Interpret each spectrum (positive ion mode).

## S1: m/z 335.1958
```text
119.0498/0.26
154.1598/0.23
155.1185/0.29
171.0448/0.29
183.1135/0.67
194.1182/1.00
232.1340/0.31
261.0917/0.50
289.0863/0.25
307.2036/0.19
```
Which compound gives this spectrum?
Mass differences fit CO to 307.2036. Small ions: 155.1185 C8H15N2O+, 154.1598 C10H20N+. Formula: undetermined. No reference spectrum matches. Retention 12.1 min.

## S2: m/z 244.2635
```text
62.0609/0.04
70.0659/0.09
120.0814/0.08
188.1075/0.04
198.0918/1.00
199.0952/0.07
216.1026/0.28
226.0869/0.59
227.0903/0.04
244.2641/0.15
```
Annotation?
Ion formula probably C15H34NO+. Some main peaks are unassigned, so the spectrum may be mixed. Retention 12.1 min.

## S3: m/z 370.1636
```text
81.0706/0.50 "C6H9+"
95.0863/0.64 "C7H11+"
109.1018/0.71 "C8H13+"
123.1177/0.33 "C9H15+"
135.1174/0.70 "C10H15+"
147.1174/1.00 "C11H15+"
149.1335/0.31 "C11H17+"
161.1331/0.79 "C12H17+"
175.1484/0.40 "C13H19+"
294.0546/0.96
```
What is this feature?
C19H25NNaO5+; most likely C19H25NO5 as [M+Na]+. No structure assigned. This ion alone may not settle the call. Estimated probability 0.73. Retention 12.1 min.

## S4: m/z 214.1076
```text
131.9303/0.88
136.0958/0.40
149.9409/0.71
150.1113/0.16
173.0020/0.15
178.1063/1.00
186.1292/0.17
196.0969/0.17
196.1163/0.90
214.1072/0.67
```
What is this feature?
Ion formula probably C10H16NO4+. This ion alone may not settle the call. Retention 12.1 min.

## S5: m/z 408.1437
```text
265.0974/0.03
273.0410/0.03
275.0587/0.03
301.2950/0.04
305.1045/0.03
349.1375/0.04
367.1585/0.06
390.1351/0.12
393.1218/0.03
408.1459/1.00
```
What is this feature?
Mass differences fit H2O to 390.1351. Formula: undetermined. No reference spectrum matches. Retention 12.1 min.

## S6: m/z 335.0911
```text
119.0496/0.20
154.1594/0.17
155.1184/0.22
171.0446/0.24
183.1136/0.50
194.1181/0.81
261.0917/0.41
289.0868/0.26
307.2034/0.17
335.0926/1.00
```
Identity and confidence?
Mass differences fit CH2O2 to 289.0868, C2H2O3 to 261.0917. Small ions: 155.1184 C8H15N2O+. Tentative formulas, best first: C12H19N2O7S+ 0.29. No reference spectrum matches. Retention 12.1 min.

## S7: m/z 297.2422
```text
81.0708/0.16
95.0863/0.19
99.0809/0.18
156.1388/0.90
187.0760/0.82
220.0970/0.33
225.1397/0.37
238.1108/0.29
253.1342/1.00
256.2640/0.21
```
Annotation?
Small ions: 99.0809 C6H11O+, 95.0863 C7H11+, 81.0708 C6H9+. Formula: undetermined. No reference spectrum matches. Retention 12.1 min.

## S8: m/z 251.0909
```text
81.0708/0.26 "C6H9+"
95.0501/0.32 "C6H7O+"
95.0863/0.28 "C7H11+"
109.1019/0.21
149.0601/0.40 "C9H9O2+"
165.0553/0.25 "C9H9O3+ (C4H6O2 lost)"
173.0603/0.19 "C11H9O2+ (C2H6O3 lost)"
191.0705/0.68 "C11H11O3+ (C2H4O2 lost)"
191.1194/0.21
209.0812/1.00 "C11H13O4+ (C2H2O lost)"
```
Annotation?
C13H15O5+; most likely C13H14O5 as [M+H]+. No structure assigned. Estimated probability 0.83. Retention 12.1 min.

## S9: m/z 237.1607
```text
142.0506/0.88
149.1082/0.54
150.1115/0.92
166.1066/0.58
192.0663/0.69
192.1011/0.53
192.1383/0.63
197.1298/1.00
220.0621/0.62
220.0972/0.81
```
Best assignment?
Ion formula probably C13H21N2O2+. This ion alone may not settle the call. Retention 12.1 min.

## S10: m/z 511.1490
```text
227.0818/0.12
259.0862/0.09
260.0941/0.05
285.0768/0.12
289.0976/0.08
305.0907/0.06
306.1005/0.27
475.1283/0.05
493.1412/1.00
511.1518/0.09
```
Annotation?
Mass differences fit H2O to 493.1412. Tentative formulas, best first: C21H27N4O9S+ 0.19. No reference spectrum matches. Retention 12.1 min.

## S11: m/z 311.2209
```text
81.0706/0.66 "C6H9+"
95.0861/0.54 "C7H11+"
107.0861/0.56 "C8H11+"
109.1017/0.50 "C8H13+"
121.1018/0.61 "C9H13+"
135.0918/1.00
229.0531/0.62
247.0483/0.67
275.2023/0.76 "C18H27O2+ (2 H2O lost)"
293.2119/0.64 "C18H29O3+ (H2O lost)"
```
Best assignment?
Ion formula C18H31O4+; adduct and structure open. Estimated probability 0.98. Retention 12.2 min.

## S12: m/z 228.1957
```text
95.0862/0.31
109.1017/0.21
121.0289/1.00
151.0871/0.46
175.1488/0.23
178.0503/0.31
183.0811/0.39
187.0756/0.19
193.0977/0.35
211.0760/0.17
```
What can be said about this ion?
Ion formula C13H26NO2+; adduct and structure open. Retention 12.2 min.

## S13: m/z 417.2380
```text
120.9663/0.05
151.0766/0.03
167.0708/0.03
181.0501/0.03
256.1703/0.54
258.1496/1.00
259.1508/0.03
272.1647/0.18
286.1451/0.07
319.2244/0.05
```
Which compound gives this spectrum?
Tentative formulas, best first: C23H33N2O5+ 0.68. If right, neutral C23H32N2O5, [M+H]+. Assuming C23H33N2O5+: assigned ions: 286.1451 C17H20NO3+, 272.1647 C17H22NO2+, 258.1496 C16H20NO2+, 256.1703 C17H22NO+. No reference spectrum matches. Retention 12.2 min.

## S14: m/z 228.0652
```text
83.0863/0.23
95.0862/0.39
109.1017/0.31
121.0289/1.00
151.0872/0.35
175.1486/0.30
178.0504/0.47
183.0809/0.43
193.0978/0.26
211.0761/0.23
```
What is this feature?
Small ions: 151.0872 C8H11N2O+. Formula: undetermined. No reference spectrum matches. Retention 12.2 min.

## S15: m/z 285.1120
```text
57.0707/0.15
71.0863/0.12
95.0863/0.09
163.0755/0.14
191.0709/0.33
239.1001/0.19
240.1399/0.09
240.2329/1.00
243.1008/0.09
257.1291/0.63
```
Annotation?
C17H17O4+; most likely C17H16O4 as [M+H]+. No structure assigned. Retention 12.2 min.

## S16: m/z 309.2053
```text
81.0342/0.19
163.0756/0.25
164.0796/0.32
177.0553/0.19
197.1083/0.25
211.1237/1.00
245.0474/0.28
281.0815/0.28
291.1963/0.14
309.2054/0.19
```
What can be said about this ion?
Ion formula probably C18H29O4+. This ion alone may not settle the call. Retention 12.2 min.

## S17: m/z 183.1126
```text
72.9380/0.04
97.9694/0.06
113.9643/0.15
118.9679/0.09
123.0922/0.07 "C7H11N2+ (C2H4O2 lost)"
135.0921/0.13 "C8H11N2+ (CH4O2 lost)"
141.9590/0.11
141.9839/0.05
165.1027/0.74 "C9H13N2O+ (H2O lost)"
183.1134/1.00 "precursor"
```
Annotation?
Ion formula probably C9H15N2O2+. Estimated probability 0.71. Retention 12.2 min.

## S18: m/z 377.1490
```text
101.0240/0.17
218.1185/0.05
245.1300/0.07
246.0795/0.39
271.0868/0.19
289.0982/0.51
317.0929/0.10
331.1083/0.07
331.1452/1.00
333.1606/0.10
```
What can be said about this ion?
Mass differences fit CO2 to 333.1606, CH2O2 to 331.1452. Tentative formulas, best first: C22H21N2O4+ 0.84; C14H25N4O6S+ 0.15. If right, neutral C22H20N2O4, [M+H]+. Assuming C22H21N2O4+: main product ions: 333.1606 C21H21N2O2+, 331.1452 C21H19N2O2+, 331.1083 C20H15N2O3+, 317.0929 C19H13N2O3+, 289.0982 C18H13N2O2+, 271.0868 C18H11N2O+, 245.1300 C14H17N2O2+, 218.1185 C13H16NO2+, 101.0240 C4H5O3+. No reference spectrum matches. Retention 12.2 min.

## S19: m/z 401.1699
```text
310.1333/0.18 "C18H18N2O3+•"
311.1407/0.99 "C18H19N2O3+ (C3H6O3 lost)"
311.1772/0.20 "C19H23N2O2+ (C2H2O4 lost)"
327.1716/0.26 "C19H23N2O3+ (C2H2O3 lost)"
331.0832/0.30
339.1710/0.37 "C20H23N2O3+ (CH2O3 lost)"
355.1635/0.20
357.1823/0.35 "C20H25N2O4+ (CO2 lost)"
383.1998/0.30
401.1697/1.00 "precursor"
```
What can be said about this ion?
Ion formula probably C21H25N2O6+. Estimated probability 0.68. Retention 12.2 min.

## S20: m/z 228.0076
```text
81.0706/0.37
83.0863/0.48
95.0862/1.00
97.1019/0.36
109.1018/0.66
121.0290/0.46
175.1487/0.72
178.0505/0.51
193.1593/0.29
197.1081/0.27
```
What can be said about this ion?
Formula: undetermined. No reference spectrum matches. Retention 12.2 min.

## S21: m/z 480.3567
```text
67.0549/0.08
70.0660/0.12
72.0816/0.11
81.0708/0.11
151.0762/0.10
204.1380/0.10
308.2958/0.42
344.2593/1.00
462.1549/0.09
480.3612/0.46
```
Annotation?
Small ions: 151.0762 C9H11O2+, 81.0708 C6H9+, 72.0816 C4H10N+, 70.0660 C4H8N+, 67.0549 C5H7+. Formula: undetermined. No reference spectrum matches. Retention 12.2 min.

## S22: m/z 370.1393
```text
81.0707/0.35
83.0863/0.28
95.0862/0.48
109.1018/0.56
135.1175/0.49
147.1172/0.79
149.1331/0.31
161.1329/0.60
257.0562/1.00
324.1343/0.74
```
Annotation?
Mass differences fit CH2O2 to 324.1343. Small ions: 161.1329 C12H17+, 149.1331 C11H17+, 147.1172 C11H15+, 135.1175 C10H15+, 109.1018 C8H13+, 95.0862 C7H11+, 83.0863 C6H11+, 81.0707 C6H9+. Formula: undetermined. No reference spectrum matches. Retention 12.2 min.

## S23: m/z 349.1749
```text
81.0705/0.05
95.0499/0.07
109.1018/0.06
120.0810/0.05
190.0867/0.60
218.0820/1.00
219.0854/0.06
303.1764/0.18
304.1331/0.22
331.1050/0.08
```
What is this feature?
Small ions: 120.0810 C8H10N+, 109.1018 C8H13+, 95.0499 C6H7O+, 81.0705 C6H9+. Tentative formulas, best first: C18H25N2O5+ 0.31. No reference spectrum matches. Retention 12.2 min.

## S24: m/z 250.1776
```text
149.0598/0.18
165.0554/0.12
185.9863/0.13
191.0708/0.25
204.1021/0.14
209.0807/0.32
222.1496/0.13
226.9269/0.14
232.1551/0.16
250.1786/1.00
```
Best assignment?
Ion formula C13H25NNaO2+; adduct and structure open. This ion alone may not settle the call. Retention 12.2 min.

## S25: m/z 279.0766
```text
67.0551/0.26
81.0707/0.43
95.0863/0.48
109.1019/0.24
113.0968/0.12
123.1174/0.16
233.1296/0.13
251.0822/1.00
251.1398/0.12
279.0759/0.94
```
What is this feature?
Mass differences fit CO to 251.0822. Small ions: 113.0968 C7H13O+, 95.0863 C7H11+, 81.0707 C6H9+, 67.0551 C5H7+. Formula: undetermined. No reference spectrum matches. Retention 12.2 min.

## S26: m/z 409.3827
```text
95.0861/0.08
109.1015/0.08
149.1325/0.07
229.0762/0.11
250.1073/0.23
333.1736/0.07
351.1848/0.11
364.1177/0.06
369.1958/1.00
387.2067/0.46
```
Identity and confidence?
Small ions: 149.1325 C11H17+, 109.1015 C8H13+, 95.0861 C7H11+. Formula: undetermined. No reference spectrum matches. Retention 12.2 min.

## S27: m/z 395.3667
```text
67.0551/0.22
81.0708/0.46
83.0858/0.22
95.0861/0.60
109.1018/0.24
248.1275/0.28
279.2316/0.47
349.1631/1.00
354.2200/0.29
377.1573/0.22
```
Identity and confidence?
Small ions: 109.1018 C8H13+, 95.0861 C7H11+, 83.0858 C6H11+, 81.0708 C6H9+, 67.0551 C5H7+. Formula: undetermined. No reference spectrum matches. Retention 12.2 min.

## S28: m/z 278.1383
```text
81.0708/0.16 "C6H9+"
95.0864/0.15 "C7H11+"
115.9645/0.25
122.0609/0.16 "C7H8NO+"
135.0808/0.09 "C9H11O+"
163.0759/1.00 "C10H11O2+"
213.9317/0.11
232.1344/0.17 "C14H18NO2+ (CH2O2 lost)"
251.0824/0.75
278.1398/0.28 "precursor"
```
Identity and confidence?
C15H20NO4+; most likely C15H19NO4 as [M+H]+. No structure assigned. Estimated probability 0.84. Retention 12.2 min.

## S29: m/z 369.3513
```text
81.0707/0.22 "C6H9+"
95.0862/0.33 "C7H11+"
109.1019/0.35 "C8H13+"
135.1174/0.38 "C10H15+"
147.1174/0.53 "C11H15+"
161.1331/0.49 "C12H17+"
175.1488/0.21 "C13H19+"
257.0561/0.60
324.1342/0.40
369.3522/1.00 "precursor"
```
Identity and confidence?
Ion formula C27H45+; adduct and structure open. Likely class: Steroids and steroid derivatives. Estimated probability 0.93. Retention 12.2 min.
Ranked candidates: 5-beta-cholestan-3-beta,6-beta-diol, CC(C)CCCC(C)C1CCC2C3CC(O)C4CC(O)CCC4(C)C3CCC12C as [M+H-2H2O]+ (0.05) | Cholesterol, CC(C)CCCC(C)C1CCC2C3CC=C4CC(O)CCC4(C)C3CCC12C as [M+H-H2O]+ (0.05) | other (0.90)

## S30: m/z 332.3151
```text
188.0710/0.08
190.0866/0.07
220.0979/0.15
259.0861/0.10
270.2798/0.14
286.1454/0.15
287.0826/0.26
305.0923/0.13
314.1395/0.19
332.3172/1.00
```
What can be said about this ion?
Ion formula probably C19H42NO3+. Retention 12.2 min.

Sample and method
Source given for the study: cereal vinegar sediment (food)
MS platform: Q Exactive HF-X
Study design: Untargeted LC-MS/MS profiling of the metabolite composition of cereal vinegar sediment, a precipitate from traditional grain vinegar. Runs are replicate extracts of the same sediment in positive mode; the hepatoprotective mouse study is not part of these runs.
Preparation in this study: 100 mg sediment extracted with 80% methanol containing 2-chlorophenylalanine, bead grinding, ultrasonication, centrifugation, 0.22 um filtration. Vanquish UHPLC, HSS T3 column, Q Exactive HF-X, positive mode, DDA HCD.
Method: positive mode, HSS T3, Q Exactive HF-X
Extract: 80% methanol
Material: cereal vinegar sediment
Study: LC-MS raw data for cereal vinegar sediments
Tags: cereal vinegar sediment, LC-MS
